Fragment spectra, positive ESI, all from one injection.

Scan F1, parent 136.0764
minor, ≤ 5 %: 113.964, 100.024, 95.086, 95.044, 93.070 [C7H9+ (loss of HNCO)], 81.070 [C6H9+ (loss of C2HNO)], 79.055, 69.070, 67.055 [C5H7+ (loss of C3H3NO)]
intermediate, 5–25 %: 119.069, 119.050 [C8H7O+ (loss of NH3)], 94.065 [C6H8N+ (loss of C2H2O)], 94.045, 94.012, 83.038, 81.034 [C5H5O+ (loss of C3H5N)], 80.035, 72.028
dominant, > 25 %: 136.076 [C8H10NO+ (precursor)], 118.065 [C8H8N+ (loss of H2O)], 91.054 [C7H7+ (loss of CH3NO)], 71.029
Annotation?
Ion formula probably C8H10NO+. This scan alone may not settle the call. RT = 168 s

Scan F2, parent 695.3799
minor, ≤ 5 %: 175.149, 147.118 [C11H15+], 136.076 [C8H10NO+], 74.060 [C3H8NO+]
intermediate, 5–25 %: 498.289 [C26H44NO6S+], 481.282, 463.271, 355.264 [C24H35O2+], 338.256, 337.253, 319.243, 208.065 [C7H14NO4S+], 199.149 [C15H19+], 161.133 [C12H17+], 159.117 [C12H15+], 120.081 [C8H10N+], 86.097 [C5H12N+], 72.081 [C4H10N+], 70.066 [C4H8N+]
dominant, > 25 %: 480.279, 462.268, 126.022 [C2H8NO3S+]
What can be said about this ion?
Likely formula C32H55NO12S ([M+NH4]+, ion C32H59N2O12S+). Class: Steroids and steroid derivatives. RT = 170 s

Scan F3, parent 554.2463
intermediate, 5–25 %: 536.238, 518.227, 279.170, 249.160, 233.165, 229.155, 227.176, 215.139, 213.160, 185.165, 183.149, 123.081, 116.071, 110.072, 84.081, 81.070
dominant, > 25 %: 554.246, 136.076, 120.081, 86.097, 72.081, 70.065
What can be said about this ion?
Neutral losses: H2O to 536.238, 2 H2O to 518.227. By mass alone: 136.076 C8H10NO+, 123.081 C8H11O+, 120.081 C8H10N+, 116.071 C5H10NO2+, 110.072 C5H8N3+, 86.097 C5H12N+, 84.081 C5H10N+, 81.070 C6H9+, 72.081 C4H10N+, 70.065 C4H8N+. Tentative formulas, best first: C24H36N5O10+, score 0.14. RT = 185 s

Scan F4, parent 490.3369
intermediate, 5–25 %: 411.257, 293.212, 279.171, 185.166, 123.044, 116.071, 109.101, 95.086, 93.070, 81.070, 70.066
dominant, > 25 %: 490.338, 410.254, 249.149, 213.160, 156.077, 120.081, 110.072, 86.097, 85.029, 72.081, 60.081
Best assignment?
By mass alone: 156.077 C6H10N3O2+, 123.044 C7H7O2+, 120.081 C8H10N+, 116.071 C5H10NO2+, 110.072 C5H8N3+, 109.101 C8H13+, 95.086 C7H11+, 93.070 C7H9+, 86.097 C5H12N+, 85.029 C4H5O2+, 81.070 C6H9+, 72.081 C4H10N+, 70.066 C4H8N+, 60.081 C3H10N+. RT = 191 s

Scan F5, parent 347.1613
intermediate, 5–25 %: 331.191, 316.138, 303.196, 285.186, 284.112, 283.169, 267.175, 256.117, 242.101, 240.090, 229.098 [C13H13N2O2+], 226.074 [C13H10N2O2+•], 215.118 [C13H15N2O+], 109.102 [C8H13+], 107.086 [C8H11+], 95.086 [C7H11+], 93.070 [C7H9+], 81.070 [C6H9+]
dominant, > 25 %: 315.135 [C17H19N2O4+ (loss of CH4O)], 283.108 [C16H15N2O3+ (loss of C2H8O2)], 255.113 [C15H15N2O2+ (loss of C3H8O3)], 241.098 [C14H13N2O2+]
What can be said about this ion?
Likely formula C18H22N2O5 ([M+H]+, ion C18H23N2O5+). RT = 206 s

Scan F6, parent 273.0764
minor, ≤ 5 %: 245.081, 219.139, 152.043, 121.065, 108.053, 107.086, 105.070, 95.086, 93.070, 81.070
intermediate, 5–25 %: 256.069, 227.071 [C14H11O3+ (loss of CH2O2)], 180.038, 153.019 [C7H5O4+], 124.048, 95.049 [C6H7O+]
dominant, > 25 %: 273.076 [C15H13O5+ (precursor)], 255.066 [C15H11O4+ (loss of H2O)], 179.035 [C9H7O4+ (loss of C6H6O)], 151.039 [C8H7O3+], 123.045 [C7H7O2+], 107.050 [C7H7O+]
Which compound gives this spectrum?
[M+H]+ of C15H12O5; best candidate, uncertain: BIDD:ER0071, O=C1c2c(O)cc(O)cc2OCC1c1ccc(O)cc1. Class: Isoflavonoids. RT = 207 s.
Possible structures for C15H12O5 [M+H]+ (probability): BIDD:ER0071, O=C1c2c(O)cc(O)cc2OCC1c1ccc(O)cc1, p=52%; 6-Hydroxydihydrodaidzein, O=C1c2cc(O)c(O)cc2OCC1c1ccc(O)cc1, p=18%; 8-Hydroxydihydrodaidzein, O=C1c2ccc(O)c(O)c2OCC1c1ccc(O)cc1, p=5%; 7,8-dihydroxy-3-(4-hydroxyphenyl)-3,4-dihydrochromen-2-one, O=C1Oc2c(ccc(O)c2O)CC1c1ccc(O)cc1, p=4%; other, p=21%

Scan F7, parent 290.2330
intermediate, 5–25 %: 273.185, 255.195 [C15H27O3+ (loss of H2O + NH3)], 191.164, 147.118 [C11H15+], 135.117 [C10H15+], 119.086 [C9H11+], 105.070 [C8H9+], 83.086 [C6H11+], 71.050 [C4H7O+], 55.055 [C4H7+]
dominant, > 25 %: 237.185 [C15H25O2+ (loss of 2 H2O + NH3)], 190.160 [C13H20N+], 166.087, 149.133 [C11H17+], 121.102 [C9H13+], 109.102 [C8H13+], 107.086 [C8H11+], 101.060 [C5H9O2+], 95.086 [C7H11+], 93.070 [C7H9+], 81.070 [C6H9+], 69.070 [C5H9+]
Which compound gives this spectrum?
Ion formula probably C15H32NO4+. RT = 215 s

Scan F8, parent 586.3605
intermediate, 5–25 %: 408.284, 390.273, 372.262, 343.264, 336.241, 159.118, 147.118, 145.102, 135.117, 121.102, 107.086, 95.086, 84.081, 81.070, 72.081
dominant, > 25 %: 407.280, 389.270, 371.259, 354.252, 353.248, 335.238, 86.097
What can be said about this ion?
By mass alone: 159.118 C12H15+, 147.118 C11H15+, 145.102 C11H13+, 135.117 C10H15+, 121.102 C9H13+, 107.086 C8H11+, 95.086 C7H11+, 86.097 C5H12N+, 84.081 C5H10N+, 81.070 C6H9+, 72.081 C4H10N+. RT = 215 s

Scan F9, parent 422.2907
intermediate, 5–25 %: 405.264 [C24H37O5+ (loss of NH3)], 388.257, 333.222 [C24H29O+ (loss of H11NO4)], 324.241, 243.139, 209.133 [C16H17+], 197.133 [C15H17+], 159.117 [C12H15+], 147.117 [C11H15+], 145.102 [C11H13+], 107.086 [C8H11+], 95.086 [C7H11+], 93.070 [C7H9+], 81.071 [C6H9+], 74.072
dominant, > 25 %: 387.254 [C24H35O4+ (loss of H2O + NH3)], 370.247, 369.243 [C24H33O3+ (loss of 2 H2O + NH3)], 352.236, 351.233 [C24H31O2+ (loss of H9NO3)], 323.237 [C23H31O+ (loss of CH9NO4)], 305.227 [C23H29+]
Which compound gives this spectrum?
Tentatively 3a-7,12-diketo-cholanic-acid, CC(CCC(=O)O)C1CCC2C3C(=O)CC4CC(O)CCC4(C)C3CC(=O)C12C or a related isomer (C24H36O5, [M+NH4]+). Class: Steroids and steroid derivatives. RT = 225 s.
Possible structures for C24H36O5 [M+NH4]+ (probability): 3a-7,12-diketo-cholanic-acid, CC(CCC(=O)O)C1CCC2C3C(=O)CC4CC(O)CCC4(C)C3CC(=O)C12C, p=34%; 3alpha-Hydroxy-1,7-dioxo-5beta-cholan-24-oic Acid, CC(CCC(=O)O)C1CCC2C3C(=O)CC4CC(O)CC(=O)C4(C)C3CCC12C, p=5%; CC(CCC(=O)O)C1CCC2C3CC(=O)C4CC(=O)CCC4(C)C3CC(O)C12C, p=3%; other, p=58%

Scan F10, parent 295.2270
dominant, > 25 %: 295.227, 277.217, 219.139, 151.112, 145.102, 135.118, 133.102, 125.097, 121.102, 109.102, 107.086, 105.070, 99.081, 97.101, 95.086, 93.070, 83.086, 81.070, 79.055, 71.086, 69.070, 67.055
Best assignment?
Neutral losses: H2O to 277.217. By mass alone: 151.112 C10H15O+, 135.118 C10H15+, 133.102 C10H13+, 125.097 C8H13O+, 121.102 C9H13+, 109.102 C8H13+, 107.086 C8H11+, 105.070 C8H9+, 99.081 C6H11O+, 97.101 C7H13+, 95.086 C7H11+, 93.070 C7H9+, 83.086 C6H11+, 81.070 C6H9+, 79.055 C6H7+, 71.086 C5H11+, 69.070 C5H9+, 67.055 C5H7+. RT = 226 s

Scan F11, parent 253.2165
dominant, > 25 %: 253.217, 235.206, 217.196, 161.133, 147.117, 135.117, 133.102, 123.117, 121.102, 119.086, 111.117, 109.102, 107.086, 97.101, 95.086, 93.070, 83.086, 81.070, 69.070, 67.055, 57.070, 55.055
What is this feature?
Neutral losses: H2O to 235.206, 2 H2O to 217.196. By mass alone: 135.117 C10H15+, 123.117 C9H15+, 121.102 C9H13+, 111.117 C8H15+, 109.102 C8H13+, 107.086 C8H11+, 97.101 C7H13+, 95.086 C7H11+, 93.070 C7H9+, 83.086 C6H11+, 81.070 C6H9+, 69.070 C5H9+, 67.055 C5H7+, 57.070 C4H9+, 55.055 C4H7+. RT = 233 s

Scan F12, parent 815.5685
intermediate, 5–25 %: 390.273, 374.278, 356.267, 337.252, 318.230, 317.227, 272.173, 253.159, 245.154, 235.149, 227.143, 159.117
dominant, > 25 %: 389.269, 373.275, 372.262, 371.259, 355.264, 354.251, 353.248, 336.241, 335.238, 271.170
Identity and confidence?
By mass alone: 159.117 C12H15+. RT = 237 s

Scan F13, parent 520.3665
intermediate, 5–25 %: 209.191 [C14H25O+], 173.133 [C13H17+], 161.133 [C12H17+], 147.117 [C11H15+], 145.102 [C11H13+], 133.102 [C10H13+], 126.023, 119.086 [C9H11+], 109.102 [C8H13+], 105.070 [C8H9+], 95.049 [C6H7O+], 93.070 [C7H9+]
dominant, > 25 %: 305.248 [C20H33O2+], 175.149 [C13H19+], 159.117 [C12H15+], 148.004, 121.102 [C9H13+], 116.071, 109.065 [C7H9O+], 107.086 [C8H11+], 95.086 [C7H11+], 81.070 [C6H9+]
What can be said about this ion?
Ion formula probably C30H50NO6+. RT = 237 s

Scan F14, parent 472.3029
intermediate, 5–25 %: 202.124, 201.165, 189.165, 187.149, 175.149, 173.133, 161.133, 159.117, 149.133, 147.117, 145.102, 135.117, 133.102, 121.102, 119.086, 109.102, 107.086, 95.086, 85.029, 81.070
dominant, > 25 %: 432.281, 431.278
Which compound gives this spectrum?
By mass alone: 173.133 C13H17+, 161.133 C12H17+, 159.117 C12H15+, 149.133 C11H17+, 147.117 C11H15+, 145.102 C11H13+, 135.117 C10H15+, 133.102 C10H13+, 121.102 C9H13+, 119.086 C9H11+, 109.102 C8H13+, 107.086 C8H11+, 95.086 C7H11+, 85.029 C4H5O2+, 81.070 C6H9+. RT = 242 s

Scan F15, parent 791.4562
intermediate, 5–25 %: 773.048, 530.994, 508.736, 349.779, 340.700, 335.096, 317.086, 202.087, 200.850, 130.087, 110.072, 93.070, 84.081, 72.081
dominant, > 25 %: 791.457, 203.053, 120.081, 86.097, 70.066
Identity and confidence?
By mass alone: 130.087 C6H12NO2+, 120.081 C8H10N+, 110.072 C5H8N3+, 93.070 C7H9+, 86.097 C5H12N+, 84.081 C5H10N+, 72.081 C4H10N+, 70.066 C4H8N+. RT = 244 s

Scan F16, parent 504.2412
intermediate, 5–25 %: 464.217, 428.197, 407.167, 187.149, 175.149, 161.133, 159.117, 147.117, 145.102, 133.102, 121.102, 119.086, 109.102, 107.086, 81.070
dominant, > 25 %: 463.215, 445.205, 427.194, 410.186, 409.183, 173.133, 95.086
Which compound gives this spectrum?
By mass alone: 173.133 C13H17+, 161.133 C12H17+, 159.117 C12H15+, 147.117 C11H15+, 145.102 C11H13+, 133.102 C10H13+, 121.102 C9H13+, 119.086 C9H11+, 109.102 C8H13+, 107.086 C8H11+, 95.086 C7H11+, 81.070 C6H9+. Tentative formulas, best first: C18H38N3O13+, score 0.14. RT = 257 s

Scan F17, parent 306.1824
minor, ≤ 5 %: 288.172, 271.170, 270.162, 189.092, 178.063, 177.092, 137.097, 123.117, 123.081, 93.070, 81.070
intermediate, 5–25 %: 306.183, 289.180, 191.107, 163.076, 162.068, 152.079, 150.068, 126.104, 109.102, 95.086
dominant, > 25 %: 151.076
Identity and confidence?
Tentative formulas, best first: C16H24N3O3+, score 0.60. Top candidate: [M+H]+ of C16H23N3O3. Under C16H24N3O3+: fragments: 288.172 C16H22N3O2+, 270.162 C16H20N3O+, 191.107 C12H15O2+, 163.076 C10H11O2+, 151.076 C9H11O2+, 109.102 C8H13+, 95.086 C7H11+, 81.070 C6H9+. RT = 274 s

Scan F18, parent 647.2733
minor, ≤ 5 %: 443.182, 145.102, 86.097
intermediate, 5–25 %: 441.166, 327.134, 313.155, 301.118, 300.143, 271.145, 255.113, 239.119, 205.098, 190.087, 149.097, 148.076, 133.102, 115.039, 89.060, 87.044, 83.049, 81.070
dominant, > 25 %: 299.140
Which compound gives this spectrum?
By mass alone: 149.097 C10H13O+, 133.102 C10H13+, 115.039 C5H7O3+, 89.060 C4H9O2+, 87.044 C4H7O2+, 83.049 C5H7O+, 81.070 C6H9+. RT = 281 s

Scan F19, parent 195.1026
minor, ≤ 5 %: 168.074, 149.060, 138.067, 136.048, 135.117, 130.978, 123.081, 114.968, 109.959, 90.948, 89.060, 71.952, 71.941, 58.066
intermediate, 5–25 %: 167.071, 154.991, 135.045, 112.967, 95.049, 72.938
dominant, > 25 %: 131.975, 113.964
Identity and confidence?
Likely formula C11H14O3 ([M+H]+, ion C11H15O3+). Some main peaks are unassigned, so the spectrum may be mixed. RT = 293 s

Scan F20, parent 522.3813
minor, ≤ 5 %: 463.307 [C27H43O6+ (loss of C3H9N)], 166.095, 124.048, 109.102 [C8H13+], 86.032
intermediate, 5–25 %: 483.345, 362.278, 184.074, 144.102 [C7H14NO2+], 132.103 [C6H14NO2+], 126.022, 104.107 [C5H14NO+], 95.086 [C7H11+], 86.097 [C5H12N+], 84.081 [C5H10N+], 81.070 [C6H9+], 60.081 [C3H10N+]
dominant, > 25 %: 522.382 [C30H52NO6+ (precursor)], 361.275 [C23H37O3+], 165.092 [C10H13O2+], 123.045 [C7H7O2+], 85.029 [C4H5O2+]
Best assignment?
Likely formula C30H51NO6 ([M+H]+, ion C30H52NO6+). Class: Fatty Acyls. RT = 296 s.
Possible structures for C30H51NO6 [M+H]+ (probability): C[N+](C)(C)CC(CC(=O)[O-])OC(=O)CCCCCCCCCCCCCCCCc1cc(O)cc(O)c1 (in silico), p=13%; CC(CCCCCCCCCCCCCCc1cc(O)cc(O)c1)C(=O)OC(CC(=O)[O-])C[N+](C)(C)C (in silico), p=4%; other, p=83%

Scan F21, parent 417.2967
intermediate, 5–25 %: 312.254 [C18H34NO3+], 237.222 [C16H29O+], 145.102 [C11H13+], 91.054 [C7H7+], 67.055 [C5H7+]
dominant, > 25 %: 336.301, 151.076 [C9H11O2+], 145.061 [C5H9N2O3+], 135.117 [C10H15+], 133.102 [C10H13+], 131.086 [C10H11+], 123.044 [C7H7O2+], 121.102 [C9H13+], 109.101 [C8H13+], 107.086 [C8H11+], 106.050 [C3H8NO3+], 95.086 [C7H11+], 93.070 [C7H9+], 83.086 [C6H11+], 81.070 [C6H9+], 69.070 [C5H9+], 60.045 [C2H6NO+]
Best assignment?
Likely formula C21H40N2O6 ([M+H]+, ion C21H41N2O6+). Class: Carboxylic acids and derivatives. This scan alone may not settle the call. RT = 306 s.
Possible structures for C21H40N2O6 [M+H]+ (probability): CCCCCCCCCCCCCC(O)CC(=O)NCC(=O)NC(CO)C(=O)O (in silico), p=13%; CC(C)CCCCCCCCCCC(O)CC(=O)NCC(=O)NC(CO)C(=O)O (in silico), p=5%; other, p=82%

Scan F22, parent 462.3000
intermediate, 5–25 %: 290.284 [C20H36N+], 180.139 [C11H18NO+], 152.079, 133.102 [C10H13+], 121.102 [C9H13+], 121.065 [C8H9O+], 119.086 [C9H11+], 93.070 [C7H9+], 69.070 [C5H9+]
dominant, > 25 %: 444.277, 308.295 [C20H38NO+], 226.144 [C12H20NO3+], 191.107 [C12H15O2+], 189.128 [C13H17O+], 151.076 [C9H11O2+], 149.096 [C10H13O+], 135.117 [C10H15+], 130.050 [C5H8NO3+], 109.102 [C8H13+], 107.086 [C8H11+], 95.086 [C7H11+], 81.070 [C6H9+]
What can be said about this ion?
Ion formula probably C23H45NO6P+. This ion alone may not settle the call. RT = 307 s

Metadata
Sample origin: Mus musculus
Acquired on: Q Exactive
Preparation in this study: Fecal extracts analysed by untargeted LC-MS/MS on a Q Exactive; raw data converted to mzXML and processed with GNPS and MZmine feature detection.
Material: feces
Title: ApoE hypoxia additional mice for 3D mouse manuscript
